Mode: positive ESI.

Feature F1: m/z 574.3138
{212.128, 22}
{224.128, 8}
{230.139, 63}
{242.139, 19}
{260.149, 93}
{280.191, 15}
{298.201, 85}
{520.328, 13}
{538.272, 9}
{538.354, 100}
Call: No formula scored well. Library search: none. Retention 791 s.

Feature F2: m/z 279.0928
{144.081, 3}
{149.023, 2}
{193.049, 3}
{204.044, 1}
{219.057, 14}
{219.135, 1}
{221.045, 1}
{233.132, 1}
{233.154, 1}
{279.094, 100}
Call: The ion is C18H16OP+. Retention 803 s.

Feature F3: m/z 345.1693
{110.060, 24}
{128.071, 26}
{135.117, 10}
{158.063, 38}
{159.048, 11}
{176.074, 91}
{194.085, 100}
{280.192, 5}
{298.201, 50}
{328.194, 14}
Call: Low-mass fragments fit 135.117 C10H15+, 128.071 C6H10NO2+, 110.060 C6H8NO+. No formula scored well. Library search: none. Retention 777 s.

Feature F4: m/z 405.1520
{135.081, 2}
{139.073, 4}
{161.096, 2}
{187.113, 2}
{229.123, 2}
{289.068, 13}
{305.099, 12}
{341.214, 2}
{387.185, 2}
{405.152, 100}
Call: Best ion formula, uncertain: C19H26NaO8+. Retention 792 s.
Fragment ions: 135.081: C9H11O+; 139.073: C6H12NaO2+; 161.096: C11H13O+; 229.123: C15H17O2+; 289.068: C13H14NaO6+; 305.099: C14H18NaO6+; 405.152: precursor

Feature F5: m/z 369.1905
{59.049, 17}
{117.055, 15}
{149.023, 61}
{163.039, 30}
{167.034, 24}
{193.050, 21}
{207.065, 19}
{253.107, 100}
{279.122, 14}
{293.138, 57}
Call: Likely formula C19H28O7 ([M+H]+, ion C19H29O7+). Retention 790 s.
Fragment ions: 59.049: C3H7O+; 117.055: C5H9O3+; 149.023: C8H5O3+; 163.039: C9H7O3+; 167.034: C8H7O4+; 193.050: C10H9O4+; 207.065: C11H11O4+; 253.107: C13H17O5+; 279.122: C15H19O5+; 293.138: C16H21O5+

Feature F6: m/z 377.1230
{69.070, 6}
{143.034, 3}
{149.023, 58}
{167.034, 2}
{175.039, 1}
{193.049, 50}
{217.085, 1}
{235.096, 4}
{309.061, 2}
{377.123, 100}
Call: Likely formula C19H20O8 ([M+H]+, ion C19H21O8+). Retention 786 s.
Fragment ions: 69.070: C5H9+; 143.034: C6H7O4+; 149.023: C8H5O3+; 193.049: C10H9O4+; 235.096: C13H15O4+; 377.123: precursor

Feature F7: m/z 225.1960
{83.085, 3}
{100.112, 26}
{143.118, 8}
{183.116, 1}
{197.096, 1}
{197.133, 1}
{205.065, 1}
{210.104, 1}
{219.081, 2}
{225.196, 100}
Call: [M+H]+ of C13H24N2O, probably Dicyclohexylurea, O=C(NC1CCCCC1)NC1CCCCC1. Likely class: Organic carbonic acids and derivatives. Retention 822 s.
Fragment ions: 83.085: C6H11+ (piece *C1CCCCC1); 100.112: C6H14N+ (piece *NC1CCCCC1); 143.118: C7H15N2O+ (piece *NC(=O)NC1CCCCC1); 225.196: precursor
Ranked candidates for C13H24N2O [M+H]+: Dicyclohexylurea, O=C(NC1CCCCC1)NC1CCCCC1, p=0.85; none of these, p=0.15

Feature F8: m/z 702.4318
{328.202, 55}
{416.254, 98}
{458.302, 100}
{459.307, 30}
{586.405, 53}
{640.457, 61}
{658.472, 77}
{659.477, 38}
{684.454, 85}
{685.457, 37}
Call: Best ion formula, uncertain: C38H60N3O9+. A better scan would help confirm this. Retention 819 s.

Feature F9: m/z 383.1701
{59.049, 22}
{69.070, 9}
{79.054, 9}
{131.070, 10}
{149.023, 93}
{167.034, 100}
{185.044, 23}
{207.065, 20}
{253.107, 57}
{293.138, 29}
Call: Likely formula C19H26O8 ([M+H]+, ion C19H27O8+). Likely class: Benzene and substituted derivatives. Retention 799 s.
Fragment ions: 59.049: C3H7O+; 69.070: C5H9+; 79.054: C6H7+; 131.070: C6H11O3+; 149.023: C8H5O3+; 167.034: C8H7O4+; 185.044: C8H9O5+; 207.065: C11H11O4+; 253.107: C13H17O5+; 293.138: C16H21O5+

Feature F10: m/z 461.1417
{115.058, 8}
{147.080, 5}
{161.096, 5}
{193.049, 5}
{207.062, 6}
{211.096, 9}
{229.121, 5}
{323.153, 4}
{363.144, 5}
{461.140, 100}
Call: Best ion formula, uncertain: C21H26NaO10+. Retention 784 s.
Fragment ions: 147.080: C10H11O+; 161.096: C11H13O+; 193.049: C10H9O4+; 207.062: C9H12NaO4+; 211.096: C11H15O4+; 229.121: C13H18NaO2+; 363.144: C19H23O7+; 461.140: precursor

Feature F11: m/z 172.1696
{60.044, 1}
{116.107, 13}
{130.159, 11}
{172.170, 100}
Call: [M+H]+ of C10H21NO, probably N,N-Dibutylacetamide, CCCCN(CCCC)C(C)=O. Retention 783 s.
Fragment ions: 60.044: C2H6NO+; 116.107: C6H14NO+ (piece *N(CCCC)C(C)=O); 130.159: C8H20N+; 172.170: precursor
Ranked candidates for C10H21NO [M+H]+: N,N-Dibutylacetamide, CCCCN(CCCC)C(C)=O, p=0.71; none of these, p=0.29

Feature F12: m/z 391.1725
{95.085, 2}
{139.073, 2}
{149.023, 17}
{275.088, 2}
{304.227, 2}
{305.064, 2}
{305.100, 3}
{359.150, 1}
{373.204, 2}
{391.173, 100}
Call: Best ion formula, uncertain: C19H28NaO7+. Retention 789 s.
Fragment ions: 95.085: C7H11+; 139.073: C6H12NaO2+; 149.023: C8H5O3+; 275.088: C13H16NaO5+; 305.064: C13H14NaO7+; 305.100: C14H18NaO6+; 391.173: precursor

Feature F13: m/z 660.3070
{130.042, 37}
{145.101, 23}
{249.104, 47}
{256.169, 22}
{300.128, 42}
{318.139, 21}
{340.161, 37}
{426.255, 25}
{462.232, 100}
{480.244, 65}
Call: Losses from the precursor: C6H12O6 to 480.244. Low-mass fragments fit 145.101 C11H13+. No formula scored well. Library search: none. Retention 810 s.

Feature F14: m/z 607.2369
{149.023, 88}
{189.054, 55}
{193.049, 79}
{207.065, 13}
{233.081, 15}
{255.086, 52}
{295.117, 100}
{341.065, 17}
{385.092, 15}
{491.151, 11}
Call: Best ion formula, uncertain: C28H40NaO13+. A better scan would help confirm this. Retention 802 s.
Fragment ions: 149.023: C8H5O3+; 189.054: C11H9O3+; 193.049: C10H9O4+; 207.065: C11H11O4+; 233.081: C13H13O4+; 255.086: C12H15O6+; 295.117: C15H19O6+; 491.151: C22H28NaO11+

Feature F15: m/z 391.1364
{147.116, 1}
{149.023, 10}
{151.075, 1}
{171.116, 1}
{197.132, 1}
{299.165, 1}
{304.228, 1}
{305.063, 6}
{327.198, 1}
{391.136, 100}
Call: Best ion formula, uncertain: C18H24NaO8+. Retention 797 s.
Fragment ions: 147.116: C11H15+; 149.023: C8H5O3+; 151.075: C9H11O2+; 171.116: C13H15+; 197.132: C15H17+; 305.063: C13H14NaO7+; 391.136: precursor

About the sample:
Source given for the study: environmental samples
MS platform: Q Exactive
Preparation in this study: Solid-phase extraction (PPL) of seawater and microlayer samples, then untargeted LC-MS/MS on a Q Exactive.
Extract: solid-phase extraction (PPL)
Setting: seaspray mesocosm
Material: total organic matter
Dataset: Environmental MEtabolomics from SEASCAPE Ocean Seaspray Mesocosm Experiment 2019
